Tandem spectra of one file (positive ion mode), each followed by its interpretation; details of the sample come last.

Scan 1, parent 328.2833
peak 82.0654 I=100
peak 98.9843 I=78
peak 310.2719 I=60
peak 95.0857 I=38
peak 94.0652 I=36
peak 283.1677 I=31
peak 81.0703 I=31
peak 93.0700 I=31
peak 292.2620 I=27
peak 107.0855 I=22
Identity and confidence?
C19H38NO3+; most likely C19H37NO3 as [M+H]+. No structure assigned. (p = 0.85). Retention time: 8.0 min.
Annotated peaks: 81.0703 = C6H9+; 82.0654 = C5H8N+; 93.0700 = C7H9+; 94.0652 = C6H8N+; 95.0857 = C7H11+; 107.0855 = C8H11+; 292.2620 = C19H34NO+ loss of 2 H2O

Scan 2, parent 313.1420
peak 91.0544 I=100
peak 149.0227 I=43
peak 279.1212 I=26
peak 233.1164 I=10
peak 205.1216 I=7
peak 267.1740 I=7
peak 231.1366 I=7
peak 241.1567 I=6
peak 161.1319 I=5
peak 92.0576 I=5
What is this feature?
Likely Benzyl butyl phthalate, CCCCOC(=O)c1ccccc1C(=O)OCc1ccccc1 or a close isomer (C19H20O4, [M+H]+). (p = 0.78). Retention time: 8.0 min.
Ranked candidates for C19H20O4 [M+H]+: Benzyl butyl phthalate, CCCCOC(=O)c1ccccc1C(=O)OCc1ccccc1, p=0.78; something else, p=0.22
Annotated peaks: 91.0544 = C7H7+; 149.0227 = C8H5O3+; 161.1319 = C12H17+; 205.1216 = C13H17O2+; 233.1164 = C14H17O3+ loss of C5H4O

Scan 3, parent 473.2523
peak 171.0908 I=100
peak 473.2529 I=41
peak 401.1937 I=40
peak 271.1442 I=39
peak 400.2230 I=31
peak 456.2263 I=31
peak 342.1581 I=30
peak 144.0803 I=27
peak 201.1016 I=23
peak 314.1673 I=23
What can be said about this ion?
Ion formula probably C28H33N4O3+. (p = 0.63). Retention time: 8.0 min.
Annotated peaks: 144.0803 = C10H10N+; 171.0908 = C11H11N2+; 201.1016 = C12H13N2O+; 271.1442 = C16H19N2O2+; 314.1673 = C23H22O+•; 342.1581 = C22H20N3O+; 456.2263 = C28H30N3O3+ loss of NH3; 473.2529 = precursor

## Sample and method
The study covers: Bacteria, Fungi
Instrument: Q Exactive Plus
Study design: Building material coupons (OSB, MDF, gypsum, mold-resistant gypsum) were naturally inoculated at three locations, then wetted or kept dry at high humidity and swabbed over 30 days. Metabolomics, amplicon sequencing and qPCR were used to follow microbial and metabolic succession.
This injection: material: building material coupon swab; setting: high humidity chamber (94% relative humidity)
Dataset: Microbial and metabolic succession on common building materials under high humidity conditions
